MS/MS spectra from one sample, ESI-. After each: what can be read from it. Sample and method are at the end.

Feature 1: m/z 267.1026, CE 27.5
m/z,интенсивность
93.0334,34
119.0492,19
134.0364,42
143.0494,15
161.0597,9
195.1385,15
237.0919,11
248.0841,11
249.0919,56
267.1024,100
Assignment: The ion is C17H15O3-.

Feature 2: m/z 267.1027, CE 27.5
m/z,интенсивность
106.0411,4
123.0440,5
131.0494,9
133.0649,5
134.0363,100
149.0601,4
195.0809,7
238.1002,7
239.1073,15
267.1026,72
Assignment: The ion is C17H15O3-.

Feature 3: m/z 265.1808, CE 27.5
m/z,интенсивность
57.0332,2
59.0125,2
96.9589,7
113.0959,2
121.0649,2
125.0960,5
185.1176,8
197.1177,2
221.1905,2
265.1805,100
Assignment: The ion is C16H25O3-.

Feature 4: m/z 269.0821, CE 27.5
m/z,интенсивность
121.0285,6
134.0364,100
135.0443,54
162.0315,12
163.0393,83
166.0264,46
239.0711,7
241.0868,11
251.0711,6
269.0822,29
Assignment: The ion is C16H13O4-.

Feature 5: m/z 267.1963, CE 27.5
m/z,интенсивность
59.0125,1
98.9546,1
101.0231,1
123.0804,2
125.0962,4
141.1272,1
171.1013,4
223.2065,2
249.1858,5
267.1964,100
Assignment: Likely formula C16H28O3 ([M-H]-, ion C16H27O3-).

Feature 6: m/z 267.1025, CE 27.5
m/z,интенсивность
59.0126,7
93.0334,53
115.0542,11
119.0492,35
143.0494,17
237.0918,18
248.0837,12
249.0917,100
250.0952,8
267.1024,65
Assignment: The ion is C17H15O3-.

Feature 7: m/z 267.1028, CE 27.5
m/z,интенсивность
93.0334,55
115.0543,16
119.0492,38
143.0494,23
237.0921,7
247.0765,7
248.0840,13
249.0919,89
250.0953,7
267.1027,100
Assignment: The ion is C17H15O3-.

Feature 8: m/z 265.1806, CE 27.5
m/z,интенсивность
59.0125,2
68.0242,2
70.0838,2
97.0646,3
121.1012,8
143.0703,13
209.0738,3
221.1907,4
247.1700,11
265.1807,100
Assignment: Mass differences fit H2O to 247.1700, CO2 to 221.1907. No confident formula. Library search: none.

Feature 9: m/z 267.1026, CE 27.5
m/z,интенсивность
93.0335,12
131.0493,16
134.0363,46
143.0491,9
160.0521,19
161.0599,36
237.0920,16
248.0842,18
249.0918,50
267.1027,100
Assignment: The ion is C17H15O3-.

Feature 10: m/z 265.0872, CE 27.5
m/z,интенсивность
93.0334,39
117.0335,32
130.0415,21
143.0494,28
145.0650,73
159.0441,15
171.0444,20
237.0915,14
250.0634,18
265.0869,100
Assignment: The ion is C17H13O3-.

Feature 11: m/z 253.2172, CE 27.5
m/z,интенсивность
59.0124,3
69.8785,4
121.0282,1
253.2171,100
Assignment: Likely formula C16H30O2 ([M-H]-, ion C16H29O2-).

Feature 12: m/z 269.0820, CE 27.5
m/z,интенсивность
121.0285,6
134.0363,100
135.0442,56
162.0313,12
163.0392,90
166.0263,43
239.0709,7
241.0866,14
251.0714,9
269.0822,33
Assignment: The ion is C16H13O4-.

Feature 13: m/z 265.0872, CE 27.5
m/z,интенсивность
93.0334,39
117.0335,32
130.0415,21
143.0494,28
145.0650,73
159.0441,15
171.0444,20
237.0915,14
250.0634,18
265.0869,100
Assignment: The ion is C17H13O3-.

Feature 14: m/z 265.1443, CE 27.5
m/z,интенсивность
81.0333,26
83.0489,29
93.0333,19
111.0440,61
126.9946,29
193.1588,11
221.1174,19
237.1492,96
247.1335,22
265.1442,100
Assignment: Mass differences fit H2O to 247.1335, CO to 237.1492. No confident formula. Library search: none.

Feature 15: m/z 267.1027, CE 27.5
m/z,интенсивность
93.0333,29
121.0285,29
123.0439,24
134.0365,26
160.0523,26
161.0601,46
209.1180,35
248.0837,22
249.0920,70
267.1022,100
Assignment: The ion is C17H15O3-.

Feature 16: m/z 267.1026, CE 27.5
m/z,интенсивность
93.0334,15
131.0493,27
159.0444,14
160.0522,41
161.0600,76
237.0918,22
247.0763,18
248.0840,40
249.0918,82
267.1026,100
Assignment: The ion is C17H15O3-.

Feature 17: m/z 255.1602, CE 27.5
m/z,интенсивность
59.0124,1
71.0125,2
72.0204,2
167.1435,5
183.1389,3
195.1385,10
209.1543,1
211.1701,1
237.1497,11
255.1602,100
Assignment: Ion formula probably C14H23O4-. This spectrum alone may not be enough to confirm it.

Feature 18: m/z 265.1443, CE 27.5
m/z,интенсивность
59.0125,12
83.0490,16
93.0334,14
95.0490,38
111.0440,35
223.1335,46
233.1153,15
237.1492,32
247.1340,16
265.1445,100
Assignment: Mass differences fit H2O to 247.1340, CO to 237.1492, C2H2O to 223.1335. No confident formula. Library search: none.

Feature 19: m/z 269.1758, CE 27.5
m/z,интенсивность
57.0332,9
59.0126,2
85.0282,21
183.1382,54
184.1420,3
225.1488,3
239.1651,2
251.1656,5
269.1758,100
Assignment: The ion is C15H25O4-.

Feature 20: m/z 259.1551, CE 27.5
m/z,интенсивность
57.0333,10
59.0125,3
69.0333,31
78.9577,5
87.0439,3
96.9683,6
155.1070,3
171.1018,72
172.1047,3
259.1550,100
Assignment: Ion formula probably C13H23O5-. This spectrum alone may not be enough to confirm it.

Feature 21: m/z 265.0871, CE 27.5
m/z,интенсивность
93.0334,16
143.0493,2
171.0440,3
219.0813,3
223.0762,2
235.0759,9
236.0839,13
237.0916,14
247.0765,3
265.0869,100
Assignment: Mass differences fit H2O to 247.0765, C2H2O to 223.0762, CH2O2 to 219.0813. No confident formula. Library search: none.

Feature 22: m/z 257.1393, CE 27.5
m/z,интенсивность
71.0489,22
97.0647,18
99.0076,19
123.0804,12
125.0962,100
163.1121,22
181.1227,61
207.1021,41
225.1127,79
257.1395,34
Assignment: Ion formula probably C13H21O5-. This spectrum alone may not be enough to confirm it.

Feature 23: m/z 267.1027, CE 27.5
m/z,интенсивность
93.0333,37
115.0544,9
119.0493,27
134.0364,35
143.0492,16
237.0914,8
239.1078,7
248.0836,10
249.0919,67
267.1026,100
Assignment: The ion is C17H15O3-.

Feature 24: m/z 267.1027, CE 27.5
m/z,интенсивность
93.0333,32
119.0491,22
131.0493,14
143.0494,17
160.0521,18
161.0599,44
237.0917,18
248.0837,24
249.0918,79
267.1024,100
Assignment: The ion is C17H15O3-.

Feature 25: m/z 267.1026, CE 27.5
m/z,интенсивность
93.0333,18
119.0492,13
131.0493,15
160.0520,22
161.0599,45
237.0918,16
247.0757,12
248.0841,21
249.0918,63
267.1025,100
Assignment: The ion is C17H15O3-.

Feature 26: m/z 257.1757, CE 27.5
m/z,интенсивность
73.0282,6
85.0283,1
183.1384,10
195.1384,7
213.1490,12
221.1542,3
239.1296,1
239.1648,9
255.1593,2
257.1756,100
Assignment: Mass differences fit H2O to 239.1648, 2 H2O to 221.1542. No confident formula. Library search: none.

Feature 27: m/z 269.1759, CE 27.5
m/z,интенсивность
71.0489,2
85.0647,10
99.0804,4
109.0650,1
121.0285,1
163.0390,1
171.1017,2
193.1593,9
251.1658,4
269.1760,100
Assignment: The ion is C15H25O4-.

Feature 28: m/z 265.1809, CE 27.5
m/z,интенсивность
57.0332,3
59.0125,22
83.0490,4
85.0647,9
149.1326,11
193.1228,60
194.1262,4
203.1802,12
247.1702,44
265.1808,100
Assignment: The ion is C16H25O3-.

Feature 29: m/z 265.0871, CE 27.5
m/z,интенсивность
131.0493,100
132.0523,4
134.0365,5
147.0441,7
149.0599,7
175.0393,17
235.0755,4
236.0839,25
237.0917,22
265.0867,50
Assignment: The ion is C17H13O3-.

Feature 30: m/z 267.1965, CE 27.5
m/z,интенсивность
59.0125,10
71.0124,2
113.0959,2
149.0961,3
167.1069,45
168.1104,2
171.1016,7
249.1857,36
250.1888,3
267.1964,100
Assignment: Ion formula probably C16H27O3-. This spectrum alone may not be enough to confirm it.

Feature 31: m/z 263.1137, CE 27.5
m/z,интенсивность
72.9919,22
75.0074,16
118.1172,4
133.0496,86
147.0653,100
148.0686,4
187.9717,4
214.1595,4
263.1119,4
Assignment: The ion is C11H19O7-.

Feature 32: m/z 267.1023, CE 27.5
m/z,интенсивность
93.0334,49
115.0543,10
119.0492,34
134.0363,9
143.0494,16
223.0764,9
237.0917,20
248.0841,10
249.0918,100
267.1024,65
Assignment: The ion is C17H15O3-.

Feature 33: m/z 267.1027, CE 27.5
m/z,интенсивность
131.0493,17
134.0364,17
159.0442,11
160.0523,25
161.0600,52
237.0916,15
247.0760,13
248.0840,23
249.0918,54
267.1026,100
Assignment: The ion is C17H15O3-.

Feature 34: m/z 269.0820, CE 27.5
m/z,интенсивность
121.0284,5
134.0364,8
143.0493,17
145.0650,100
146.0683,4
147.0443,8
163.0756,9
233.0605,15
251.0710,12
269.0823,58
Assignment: Mass differences fit H2O to 251.0710, 2 H2O to 233.0605. No confident formula. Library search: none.

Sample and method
Study organism: Cucurbita moschata
Acquired on: Q Exactive
Title: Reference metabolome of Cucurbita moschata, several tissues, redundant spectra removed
